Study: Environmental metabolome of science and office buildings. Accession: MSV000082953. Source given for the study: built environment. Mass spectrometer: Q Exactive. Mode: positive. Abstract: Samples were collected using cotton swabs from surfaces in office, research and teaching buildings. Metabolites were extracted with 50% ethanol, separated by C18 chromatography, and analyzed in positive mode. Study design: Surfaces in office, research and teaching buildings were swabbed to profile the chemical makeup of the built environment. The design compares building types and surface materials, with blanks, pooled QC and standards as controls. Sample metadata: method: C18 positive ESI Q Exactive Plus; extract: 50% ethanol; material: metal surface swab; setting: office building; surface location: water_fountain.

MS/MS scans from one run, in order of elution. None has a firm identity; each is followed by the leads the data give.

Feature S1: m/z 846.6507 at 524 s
59.0493: 455 C3H7O+
69.0700: 37
71.0855: 1000 C5H11+
72.0889: 34
83.0855: 31
85.1011: 664 C6H13+
87.0441: 86 C4H7O2+
89.0596: 313 C4H9O2+
97.1012: 47 C7H13+
99.1167: 118 C7H15+
101.0960: 36
111.1169: 39
113.1324: 67 C8H17+
117.0909: 193 C6H13O2+
133.0858: 231 C6H13O3+
169.1949: 89 C12H25+
177.1117: 94 C8H17O4+
227.2365: 179 C15H31O+
285.2782: 220 C18H37O2+
371.2267: 66 C16H35O9+
846.6433: 33 C43H92NO14+ precursor
Ion C43H92NO14+, likely [M+NH4]+ of C43H88O14; structure open. Class: Organooxygen compounds. Estimated probability 0.82.
Candidates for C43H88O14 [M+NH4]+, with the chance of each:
CCCCCCCCCCCCOCC(C)OCC(C)OCC(C)OCC(C)OCC(C)OCCOCCOCCOCCOCCOCCOCCOCCO (in silico) (14%)
none of these (86%)

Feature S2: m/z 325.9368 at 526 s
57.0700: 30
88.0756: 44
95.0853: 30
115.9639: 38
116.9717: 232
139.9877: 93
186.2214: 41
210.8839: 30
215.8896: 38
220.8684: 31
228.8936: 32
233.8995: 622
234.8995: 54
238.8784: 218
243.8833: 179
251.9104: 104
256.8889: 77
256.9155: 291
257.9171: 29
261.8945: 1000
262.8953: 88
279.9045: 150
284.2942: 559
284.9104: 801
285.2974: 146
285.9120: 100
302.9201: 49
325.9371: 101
Reads as inorganic or metal-containing ion. Estimated probability 0.80.

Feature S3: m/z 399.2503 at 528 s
55.0546: 429 C4H7+
57.0701: 959 C4H9+
67.0543: 163 C5H7+
69.0698: 152 C5H9+
71.0855: 196 C5H11+
73.0284: 148 C3H5O2+
81.0698: 225 C6H9+
83.0855: 536 C6H11+
89.0597: 138 C4H9O2+
95.0853: 354 C7H11+
97.1012: 132 C7H13+
98.9842: 154 H4O4P+
101.0960: 562 C6H13O+
109.1011: 223 C8H13+
115.9639: 167
117.9593: 225
123.1168: 81 C9H15+
129.0546: 70 C6H9O3+
133.1013: 130 C10H13+
143.0103: 152 C2H8O5P+
145.1008: 75 C11H13+
147.0650: 133 C6H11O4+
147.1163: 140 C11H15+
149.1321: 73 C11H17+
158.9863: 69
159.1165: 168 C12H15+
199.0729: 1000 C6H16O5P+
241.1957: 70
299.1614: 491 C12H28O6P+ (C6H12O lost)
309.2775: 178
311.2943: 628
335.8191: 86
353.3191: 411
358.8365: 70
372.2067: 492
381.3150: 169
Tentatively Tri(butoxyethyl)phosphate, CCCCOCCOP(=O)(OCCOCCCC)OCCOCCCC or a related isomer (C18H39O7P, [M+H]+). Estimated probability 0.53.
Candidates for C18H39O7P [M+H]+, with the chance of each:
Tri(butoxyethyl)phosphate, CCCCOCCOP(=O)(OCCOCCCC)OCCOCCCC (41%)
none of these (59%)

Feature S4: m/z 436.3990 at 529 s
57.0337: 34
57.0701: 966 C4H9+
59.0494: 454 C3H7O+
69.0699: 31
71.0855: 1000 C5H11+
72.0888: 39
83.0855: 44 C6H11+
85.1011: 711 C6H13+
89.0596: 295
97.1012: 67 C7H13+
99.1168: 129 C7H15+
107.0702: 27
113.1323: 57 C8H17+
117.0910: 168 C6H13O2+
127.1479: 36
133.0858: 90
169.1953: 36
195.1231: 83 C8H19O5+
227.2364: 98 C15H31O+
285.2781: 97
419.3729: 207 C24H51O5+ (NH3 lost)
420.3757: 36
Tentatively CCCCCCCCCCCCOCC(C)OCC(C)OCC(C)OCC(C)O or a related isomer (C24H50O5, [M+NH4]+). Class: Organooxygen compounds. Estimated probability 0.56.
Candidates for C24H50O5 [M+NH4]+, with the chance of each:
CCCCCCCCCCCCOCC(C)OCC(C)OCC(C)OCC(C)O (56%)
2-[2-[2-(2-dodecoxypropoxy)propoxy]propoxy]propan-1-ol, CCCCCCCCCCCCOC(C)COC(C)COC(C)COC(C)CO (21%)
none of these (23%)

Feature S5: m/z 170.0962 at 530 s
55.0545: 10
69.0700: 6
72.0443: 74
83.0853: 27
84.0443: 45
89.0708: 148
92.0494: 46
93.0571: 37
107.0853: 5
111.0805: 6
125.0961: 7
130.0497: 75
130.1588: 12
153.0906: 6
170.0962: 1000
The ion is C12H12N+. Possibly formed in the source.

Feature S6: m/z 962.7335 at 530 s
71.0855: 34
87.0440: 35
89.0597: 51 C4H9O2+
97.1011: 44 C7H13+
99.0803: 34
100.0757: 54
101.0960: 126 C6H13O+
115.0753: 52 C6H11O2+
115.1116: 757 C7H15O+
116.1146: 23
117.0909: 373 C6H13O2+
133.0859: 33
156.1379: 58 C9H18NO+
158.1179: 31
159.1378: 31
173.1534: 1000 C10H21O2+
174.1567: 43
175.1324: 80 C9H19O3+
231.1952: 126 C13H27O3+
233.1743: 37
283.2624: 29
311.2941: 180 C20H39O2+
962.7327: 50 C49H104NO16+ precursor
Best ion formula, uncertain: C49H104NO16+. Estimated probability 0.50.
Candidates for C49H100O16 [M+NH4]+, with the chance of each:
CCCCOCC(C)OCC(C)OCC(C)OCC(C)OCC(C)OCC(C)OCC(C)OCC(C)OCC(C)OCC(C)OCC(C)OCC(C)OCC(C)OCC(C)OCC(C)O (in silico) (13%)
none of these (87%)

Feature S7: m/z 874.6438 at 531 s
71.0855: 63 C5H11+
85.1011: 31
87.0439: 117 C4H7O2+
89.0596: 234 C4H9O2+
101.0960: 32
115.1116: 210 C7H15O+
117.0909: 92 C6H13O2+
130.0861: 25
133.0858: 134 C6H13O3+
173.1534: 261 C10H21O2+
177.1114: 46 C8H17O4+
231.1949: 26
311.2939: 1000 C20H39O2+
312.2973: 117
874.6517: 57 C44H92NO15+ precursor
Best ion formula, uncertain: C44H92NO15+. Estimated probability 0.67.
Candidates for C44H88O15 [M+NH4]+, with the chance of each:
CCCCCCCCCCCCCCCCCC(=O)OCCOCCOCCOCCOCCOCCOCCOCCOCCOCCOCCOCCOCCO (in silico) (20%)
none of these (80%)

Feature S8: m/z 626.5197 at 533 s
57.0338: 41 C3H5O+
57.0701: 1000 C4H9+
59.0493: 551 C3H7O+
69.0699: 31
70.0137: 23
71.0855: 950 C5H11+
72.0889: 42
83.0853: 50 C6H11+
85.1011: 814 C6H13+
87.0439: 21
89.0595: 176
97.1011: 52 C7H13+
99.1167: 122 C7H15+
101.0959: 51 C6H13O+
103.0751: 48 C5H11O2+
111.1166: 39
113.1323: 63 C8H17+
117.0909: 203 C6H13O2+
127.1480: 35
133.0858: 145
169.1951: 71 C12H25+
191.1279: 48 C9H19O4+
199.2053: 31
209.1380: 33
227.2367: 177 C15H31O+
257.2468: 43 C16H33O2+
285.2784: 194 C18H37O2+
311.2940: 61 C20H39O2+
312.2982: 79
Tentatively CCCCCCCCCCCCCCOCC(C)OCC(C)OCC(C)OCCOCCOCCOCCOCCO or a related isomer (C33H68O9, [M+NH4]+). Class: Organooxygen compounds. Estimated probability 0.51.

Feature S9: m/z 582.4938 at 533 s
57.0338: 64 C3H5O+
57.0701: 842 C4H9+
59.0493: 745 C3H7O+
69.0699: 33
71.0855: 990 C5H11+
73.0283: 42 C3H5O2+
83.0855: 70 C6H11+
85.1011: 1000 C6H13+
87.0438: 47 C4H7O2+
89.0595: 157
97.1011: 41 C7H13+
99.1167: 122 C7H15+
101.0960: 106 C6H13O+
115.0752: 30
117.0909: 321 C6H13O2+
133.0856: 40
141.1637: 69 C10H21+
175.1330: 62 C9H19O3+
199.2057: 133 C13H27O+
240.2316: 47 C15H30NO+
255.2311: 63 C16H31O2+
257.2472: 262 C16H33O2+
283.2635: 89 C18H35O2+
285.2781: 35
311.2934: 45 C20H39O2+
312.2970: 33
315.2895: 56 C19H39O3+
565.4645: 39
Tentatively CCCCCCCCCCCCOCC(C)OCC(C)OCC(C)OCC(C)OCC(C)OCCOCCO or a related isomer (C31H64O8, [M+NH4]+). Class: Organooxygen compounds. Estimated probability 0.51.
Candidates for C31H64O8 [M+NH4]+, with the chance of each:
CCCCCCCCCCOCC(C)OCC(C)OCC(C)OCC(C)OCC(C)OCC(C)OCC(C)O (in silico) (11%)
CCCCCCCCCCCCOCC(C)OCC(C)OCC(C)OCC(C)OCC(C)OCCOCCO (6%)
CCCCCCCCCCCCCOCC(C)OCC(C)OCC(C)OCC(C)OCCOCCOCCO (5%)
none of these (78%)

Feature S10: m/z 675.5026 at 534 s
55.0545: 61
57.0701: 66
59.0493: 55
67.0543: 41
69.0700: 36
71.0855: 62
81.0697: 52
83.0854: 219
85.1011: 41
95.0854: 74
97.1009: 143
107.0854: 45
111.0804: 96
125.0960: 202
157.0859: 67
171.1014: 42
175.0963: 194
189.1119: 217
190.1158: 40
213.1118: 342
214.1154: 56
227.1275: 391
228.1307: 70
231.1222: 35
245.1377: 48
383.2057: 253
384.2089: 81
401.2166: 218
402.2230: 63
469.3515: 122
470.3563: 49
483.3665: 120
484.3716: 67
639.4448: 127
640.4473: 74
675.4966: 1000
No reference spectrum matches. Formula: undetermined. By mass alone: 171.1014 C9H15O3+, 157.0859 C8H13O3+, 125.0960 C8H13O+, 111.0804 C7H11O+, 107.0854 C8H11+, 97.1009 C7H13+, 95.0854 C7H11+, 85.1011 C6H13+, 83.0854 C6H11+, 81.0697 C6H9+, 71.0855 C5H11+, 69.0700 C5H9+, 67.0543 C5H7+, 59.0493 C3H7O+, 57.0701 C4H9+, 55.0545 C4H7+.

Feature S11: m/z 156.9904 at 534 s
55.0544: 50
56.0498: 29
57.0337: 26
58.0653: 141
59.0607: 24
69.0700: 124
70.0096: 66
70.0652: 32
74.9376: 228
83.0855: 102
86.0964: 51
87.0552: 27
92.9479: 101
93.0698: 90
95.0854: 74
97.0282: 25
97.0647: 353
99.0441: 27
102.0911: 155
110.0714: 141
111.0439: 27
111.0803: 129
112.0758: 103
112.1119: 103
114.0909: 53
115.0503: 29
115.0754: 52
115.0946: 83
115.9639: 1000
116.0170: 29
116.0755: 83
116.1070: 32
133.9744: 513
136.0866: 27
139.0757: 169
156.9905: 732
Reads as inorganic or metal-containing ion. This scan alone may not settle the call. Estimated probability 0.78.

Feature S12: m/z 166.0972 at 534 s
59.0606: 59 C2H7N2+ (C6H5NO lost)
83.0602: 190 C4H7N2+ (C4H5NO lost)
84.0444: 71 C4H6NO+ (C4H6N2 lost)
102.9562: 22
105.0334: 21
107.0602: 100 C6H7N2+ (C2H5NO lost)
107.0856: 39
120.0806: 22
121.1009: 27
123.0803: 23
124.0868: 1000 C6H10N3+ (C2H2O lost)
125.0599: 26
125.0710: 117 C6H9N2O+ (C2H3N lost)
125.0820: 382
125.0903: 59
125.9638: 26
125.9721: 50
126.0658: 27
142.9667: 152
148.0866: 215 C8H10N3+ (H2O lost)
149.0230: 35
149.0593: 27
149.0708: 50 C8H9N2O+ (NH3 lost)
149.0820: 52
150.0661: 20
166.0971: 633 C8H12N3O+ precursor
Ion C8H12N3O+, likely [M+H]+ of C8H11N3O; structure open. Estimated probability 0.86.
Candidates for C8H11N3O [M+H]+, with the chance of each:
N-(2,5-dimethylpyrimidin-4-yl)acetamide, CC(=O)Nc1nc(C)ncc1C (in silico) (9%)
CC(=O)Nc1cnc(C)nc1C (in silico) (4%)
CC(=O)Nc1nc(C)cnc1C (in silico) (4%)
none of these (83%)

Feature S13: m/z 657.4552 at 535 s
55.0545: 160 C4H7+
57.0337: 121 C3H5O+
57.0702: 375 C4H9+
59.0493: 575 C3H7O+
67.0544: 134 C5H7+
69.0699: 141 C5H9+
70.0216: 123
71.0856: 423 C5H11+
81.0698: 148 C6H9+
83.0854: 712 C6H11+
85.1010: 207 C6H13+
89.0596: 293
95.0853: 225 C7H11+
97.1011: 490 C7H13+
101.0596: 123 C5H9O2+
107.0855: 107 C8H11+
109.1011: 157 C8H13+
111.0804: 397 C7H11O+
117.0909: 153 C6H13O2+
125.0960: 687 C8H13O+
129.0907: 106 C7H13O2+
133.0857: 152
139.0752: 138 C8H11O2+
157.0854: 241 C8H13O3+
175.0965: 577 C8H15O4+
189.1121: 634 C9H17O4+
213.1118: 896 C11H17O4+
227.1275: 1000 C12H19O4+
231.1229: 110 C11H19O5+
383.2062: 680 C20H31O7+
401.2161: 618 C20H33O8+
469.3513: 350 C27H49O6+ (C9H16O4 lost)
483.3681: 376 C28H51O6+ (C8H14O4 lost)
639.4466: 382 C36H63O9+ (H2O lost)
640.4515: 109
657.4635: 243 C36H65O10+ precursor
Best ion formula, uncertain: C36H65O10+.

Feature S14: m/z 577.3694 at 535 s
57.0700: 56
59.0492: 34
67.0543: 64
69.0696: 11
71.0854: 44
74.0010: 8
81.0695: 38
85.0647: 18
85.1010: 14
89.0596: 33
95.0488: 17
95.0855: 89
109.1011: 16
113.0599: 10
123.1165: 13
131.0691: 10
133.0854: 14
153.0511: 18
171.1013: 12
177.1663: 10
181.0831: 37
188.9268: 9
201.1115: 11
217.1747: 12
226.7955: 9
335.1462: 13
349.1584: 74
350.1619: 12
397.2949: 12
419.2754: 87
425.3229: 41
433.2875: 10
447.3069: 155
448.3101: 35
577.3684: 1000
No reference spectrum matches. Formula: undetermined. By mass alone: 171.1013 C9H15O3+, 133.0854 C6H13O3+, 123.1165 C9H15+, 113.0599 C6H9O2+, 109.1011 C8H13+, 95.0855 C7H11+, 95.0488 C6H7O+, 89.0596 C4H9O2+, 85.1010 C6H13+, 85.0647 C5H9O+, 81.0695 C6H9+, 71.0854 C5H11+, 69.0696 C5H9+, 67.0543 C5H7+, 59.0492 C3H7O+, 57.0700 C4H9+. Commonly read as 89.0596 (polyethylene glycol unit), though other structures fit.

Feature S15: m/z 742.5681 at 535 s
57.0701: 46 C4H9+
59.0493: 21
71.0855: 41 C5H11+
85.1011: 35
87.0441: 26
89.0596: 180 C4H9O2+
133.0859: 101 C6H13O3+
177.1122: 33
311.2940: 1000 C20H39O2+
312.2975: 128
Tentatively CCCCCCCCCCCCCCCCCC(=O)OCCOCCOCCOCCOCCOCCOCCOCCOCCOCCO or a related isomer (C38H76O12, [M+NH4]+). Class: Fatty Acyls. Estimated probability 0.68.
Candidates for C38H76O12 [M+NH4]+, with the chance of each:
CCCCCCCCCCCCCCCCCC(=O)OCCOCCOCCOCCOCCOCCOCCOCCOCCOCCO (68%)
none of these (32%)

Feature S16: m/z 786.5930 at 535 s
57.0701: 99 C4H9+
59.0494: 74 C3H7O+
70.0946: 35
71.0855: 107 C5H11+
85.1011: 96 C6H13+
87.0439: 58 C4H7O2+
89.0596: 241 C4H9O2+
115.0747: 25
117.0908: 32
133.0858: 155 C6H13O3+
177.1119: 48 C8H17O4+
311.2939: 1000 C20H39O2+
312.2973: 140
Tentatively CCCCCCCCCCCCCCCCCC(=O)OCCOCCOCCOCCOCCOCCOCCOCCOCCOCCOCCO or a related isomer (C40H80O13, [M+NH4]+). Estimated probability 0.66.
Candidates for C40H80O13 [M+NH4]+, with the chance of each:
CCCCCCCCCCCCCCCCCC(=O)OCCOCCOCCOCCOCCOCCOCCOCCOCCOCCOCCO (66%)
none of these (34%)
